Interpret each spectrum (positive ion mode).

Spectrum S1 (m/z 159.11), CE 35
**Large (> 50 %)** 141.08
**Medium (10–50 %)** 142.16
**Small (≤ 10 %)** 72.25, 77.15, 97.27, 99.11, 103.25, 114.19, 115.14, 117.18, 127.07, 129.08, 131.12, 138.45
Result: Best ion formula, uncertain: C7H15N2O2+. This spectrum alone may not be enough to confirm it. Confidence 0.67. tR 436 s.
Structure candidates for C7H14N2O2 [M+H]+, most likely first: CC(=N)NC(C(=O)O)C(C)C (in silico), p=10% | other, p=90%

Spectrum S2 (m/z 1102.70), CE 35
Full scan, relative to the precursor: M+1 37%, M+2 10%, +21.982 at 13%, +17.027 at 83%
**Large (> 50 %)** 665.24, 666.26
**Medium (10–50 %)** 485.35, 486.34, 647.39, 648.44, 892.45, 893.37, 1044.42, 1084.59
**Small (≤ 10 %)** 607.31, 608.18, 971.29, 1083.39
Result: Best ion formula, uncertain: C56H100N3O18+. This spectrum alone may not be enough to confirm it. Confidence 0.52. tR 625 s.

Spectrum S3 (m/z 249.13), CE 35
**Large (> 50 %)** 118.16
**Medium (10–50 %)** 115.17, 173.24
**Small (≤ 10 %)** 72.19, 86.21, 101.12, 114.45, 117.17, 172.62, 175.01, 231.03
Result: Best ion formula, uncertain: C10H21N2O3S+. This spectrum alone may not be enough to confirm it. tR 426 s.

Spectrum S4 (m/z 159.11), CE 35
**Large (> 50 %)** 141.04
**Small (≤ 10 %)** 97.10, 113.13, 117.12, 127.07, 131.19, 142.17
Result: Best ion formula, uncertain: C7H15N2O2+. This spectrum alone may not be enough to confirm it. tR 421 s.

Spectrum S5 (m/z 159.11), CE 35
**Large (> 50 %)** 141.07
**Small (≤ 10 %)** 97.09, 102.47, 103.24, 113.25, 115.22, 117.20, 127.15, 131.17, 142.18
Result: Best ion formula, uncertain: C7H15N2O2+. This spectrum alone may not be enough to confirm it. tR 417 s.

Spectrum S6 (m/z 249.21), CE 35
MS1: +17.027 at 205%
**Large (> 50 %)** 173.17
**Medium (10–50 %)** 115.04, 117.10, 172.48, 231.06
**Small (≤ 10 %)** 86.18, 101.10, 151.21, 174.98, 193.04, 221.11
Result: Best ion formula, uncertain: C13H29O4+. This spectrum alone may not be enough to confirm it. tR 610 s.

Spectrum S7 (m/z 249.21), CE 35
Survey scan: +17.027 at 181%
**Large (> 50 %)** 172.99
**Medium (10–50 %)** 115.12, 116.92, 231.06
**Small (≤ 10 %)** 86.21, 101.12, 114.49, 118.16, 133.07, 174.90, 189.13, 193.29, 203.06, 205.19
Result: Best ion formula, uncertain: C13H29O4+. This spectrum alone may not be enough to confirm it. tR 456 s.

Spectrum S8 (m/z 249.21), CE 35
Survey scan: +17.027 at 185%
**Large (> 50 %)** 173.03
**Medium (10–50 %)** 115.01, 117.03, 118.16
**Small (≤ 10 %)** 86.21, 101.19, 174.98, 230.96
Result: Best ion formula, uncertain: C13H29O4+. This spectrum alone may not be enough to confirm it. tR 439 s.

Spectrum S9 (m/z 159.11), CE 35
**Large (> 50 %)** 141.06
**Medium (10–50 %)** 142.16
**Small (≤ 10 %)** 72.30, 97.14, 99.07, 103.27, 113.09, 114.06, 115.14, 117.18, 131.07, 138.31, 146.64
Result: Best ion formula, uncertain: C7H15N2O2+. This spectrum alone may not be enough to confirm it. tR 438 s.

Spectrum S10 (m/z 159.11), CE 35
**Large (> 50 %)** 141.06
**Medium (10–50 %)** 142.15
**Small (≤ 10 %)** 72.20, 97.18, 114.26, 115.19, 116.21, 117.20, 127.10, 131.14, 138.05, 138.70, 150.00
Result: Best ion formula, uncertain: C7H15N2O2+. This spectrum alone may not be enough to confirm it. tR 430 s.

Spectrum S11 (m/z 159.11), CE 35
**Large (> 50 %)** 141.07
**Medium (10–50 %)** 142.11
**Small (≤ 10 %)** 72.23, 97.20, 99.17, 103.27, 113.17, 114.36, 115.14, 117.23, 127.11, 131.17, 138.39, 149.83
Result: Best ion formula, uncertain: C7H15N2O2+. This spectrum alone may not be enough to confirm it. tR 448 s.

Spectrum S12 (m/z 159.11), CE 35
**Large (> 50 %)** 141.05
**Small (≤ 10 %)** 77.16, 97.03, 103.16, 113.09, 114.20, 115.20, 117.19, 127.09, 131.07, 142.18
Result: Best ion formula, uncertain: C7H15N2O2+. This spectrum alone may not be enough to confirm it. tR 425 s.

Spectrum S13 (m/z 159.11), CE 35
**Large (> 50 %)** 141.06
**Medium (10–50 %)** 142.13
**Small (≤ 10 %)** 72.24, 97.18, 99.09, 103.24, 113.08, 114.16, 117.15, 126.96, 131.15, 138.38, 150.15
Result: Best ion formula, uncertain: C7H15N2O2+. This spectrum alone may not be enough to confirm it. tR 440 s.

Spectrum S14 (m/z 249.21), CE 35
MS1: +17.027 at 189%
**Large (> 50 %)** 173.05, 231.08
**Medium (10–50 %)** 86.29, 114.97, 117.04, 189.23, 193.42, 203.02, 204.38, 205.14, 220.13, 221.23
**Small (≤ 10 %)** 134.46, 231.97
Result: Best ion formula, uncertain: C13H29O4+. This spectrum alone may not be enough to confirm it. tR 601 s.

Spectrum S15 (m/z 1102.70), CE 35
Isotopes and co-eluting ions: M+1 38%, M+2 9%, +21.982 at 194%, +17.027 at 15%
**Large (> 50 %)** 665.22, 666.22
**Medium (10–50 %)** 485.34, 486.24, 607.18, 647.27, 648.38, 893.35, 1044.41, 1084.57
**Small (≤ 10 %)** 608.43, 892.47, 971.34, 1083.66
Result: Best ion formula, uncertain: C56H100N3O18+. This spectrum alone may not be enough to confirm it. Confidence 0.58. tR 107 s.

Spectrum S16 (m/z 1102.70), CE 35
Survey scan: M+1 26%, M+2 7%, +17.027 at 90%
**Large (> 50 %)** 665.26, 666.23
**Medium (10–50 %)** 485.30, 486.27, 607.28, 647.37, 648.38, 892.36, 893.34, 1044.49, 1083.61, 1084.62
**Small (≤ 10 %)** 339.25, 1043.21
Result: Best ion formula, uncertain: C56H100N3O18+. This spectrum alone may not be enough to confirm it. Confidence 0.61. tR 515 s.

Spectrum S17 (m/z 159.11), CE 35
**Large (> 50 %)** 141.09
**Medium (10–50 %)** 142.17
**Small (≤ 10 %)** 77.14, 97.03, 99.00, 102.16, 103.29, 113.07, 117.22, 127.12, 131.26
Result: Best ion formula, uncertain: C7H15N2O2+. This spectrum alone may not be enough to confirm it. tR 432 s.

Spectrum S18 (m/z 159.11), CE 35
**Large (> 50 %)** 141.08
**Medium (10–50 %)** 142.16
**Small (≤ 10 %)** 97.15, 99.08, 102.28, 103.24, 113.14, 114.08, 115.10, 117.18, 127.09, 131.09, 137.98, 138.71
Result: Best ion formula, uncertain: C7H15N2O2+. This spectrum alone may not be enough to confirm it. tR 427 s.

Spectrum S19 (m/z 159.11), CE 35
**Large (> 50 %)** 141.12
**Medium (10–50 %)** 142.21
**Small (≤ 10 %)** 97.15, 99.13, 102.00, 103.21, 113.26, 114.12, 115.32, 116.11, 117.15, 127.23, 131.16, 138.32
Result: Best ion formula, uncertain: C7H15N2O2+. This spectrum alone may not be enough to confirm it. tR 434 s.

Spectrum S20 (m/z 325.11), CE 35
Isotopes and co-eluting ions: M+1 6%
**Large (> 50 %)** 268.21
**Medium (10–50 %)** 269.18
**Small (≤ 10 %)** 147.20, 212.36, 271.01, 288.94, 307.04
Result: Best ion formula, uncertain: C12H21O10+. This spectrum alone may not be enough to confirm it. tR 400 s.

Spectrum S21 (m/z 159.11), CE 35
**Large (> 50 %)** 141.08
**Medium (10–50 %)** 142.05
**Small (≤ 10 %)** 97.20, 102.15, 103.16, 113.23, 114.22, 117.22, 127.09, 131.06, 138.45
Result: Best ion formula, uncertain: C7H15N2O2+. This spectrum alone may not be enough to confirm it. Confidence 0.77. tR 422 s.

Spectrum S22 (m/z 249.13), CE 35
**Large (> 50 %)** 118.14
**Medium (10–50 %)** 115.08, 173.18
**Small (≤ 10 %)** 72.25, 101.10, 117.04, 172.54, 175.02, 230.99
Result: Best ion formula, uncertain: C10H21N2O3S+. This spectrum alone may not be enough to confirm it. tR 427 s.

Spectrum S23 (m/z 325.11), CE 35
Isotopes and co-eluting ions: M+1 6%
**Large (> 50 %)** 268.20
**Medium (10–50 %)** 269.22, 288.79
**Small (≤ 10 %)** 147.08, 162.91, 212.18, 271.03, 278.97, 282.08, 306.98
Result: Best ion formula, uncertain: C12H21O10+. This spectrum alone may not be enough to confirm it. tR 406 s.

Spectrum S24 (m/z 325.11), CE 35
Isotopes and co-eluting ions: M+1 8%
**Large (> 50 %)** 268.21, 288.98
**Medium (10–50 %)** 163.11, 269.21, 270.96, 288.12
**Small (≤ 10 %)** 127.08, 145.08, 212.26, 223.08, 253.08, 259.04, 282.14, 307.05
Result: Best ion formula, uncertain: C12H21O10+. This spectrum alone may not be enough to confirm it. tR 391 s.

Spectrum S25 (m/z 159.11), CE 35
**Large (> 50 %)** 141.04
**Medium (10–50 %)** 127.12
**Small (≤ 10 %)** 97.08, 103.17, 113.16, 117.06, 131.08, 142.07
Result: Best ion formula, uncertain: C7H15N2O2+. This spectrum alone may not be enough to confirm it. tR 416 s.

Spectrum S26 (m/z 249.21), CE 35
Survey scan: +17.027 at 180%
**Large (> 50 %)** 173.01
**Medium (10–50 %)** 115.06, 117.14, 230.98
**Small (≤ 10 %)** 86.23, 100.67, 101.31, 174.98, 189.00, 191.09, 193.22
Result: Best ion formula, uncertain: C13H29O4+. This spectrum alone may not be enough to confirm it. tR 578 s.

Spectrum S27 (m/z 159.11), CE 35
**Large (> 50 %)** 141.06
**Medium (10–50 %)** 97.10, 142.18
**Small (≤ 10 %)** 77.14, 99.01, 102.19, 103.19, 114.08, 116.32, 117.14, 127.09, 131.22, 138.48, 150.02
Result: Best ion formula, uncertain: C7H15N2O2+. This spectrum alone may not be enough to confirm it. tR 512 s.

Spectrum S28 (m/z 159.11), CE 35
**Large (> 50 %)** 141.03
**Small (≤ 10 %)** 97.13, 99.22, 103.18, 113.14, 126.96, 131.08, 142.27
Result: Best ion formula, uncertain: C7H15N2O2+. This spectrum alone may not be enough to confirm it. tR 419 s.

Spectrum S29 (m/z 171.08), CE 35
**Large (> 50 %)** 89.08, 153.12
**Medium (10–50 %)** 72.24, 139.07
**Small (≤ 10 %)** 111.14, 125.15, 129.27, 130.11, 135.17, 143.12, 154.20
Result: Best ion formula, uncertain: C7H11N2O3+. This spectrum alone may not be enough to confirm it. tR 646 s.

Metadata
Study organism: Brassica oleracea var. capitata
Instrument: LTQ-FT (Thermo Fisher Scientific)
Run details: treatment: 0t compost; tissue: leaf; cultivar: YR Seisyun; organism: Brassica oleracea var. capitata
Project: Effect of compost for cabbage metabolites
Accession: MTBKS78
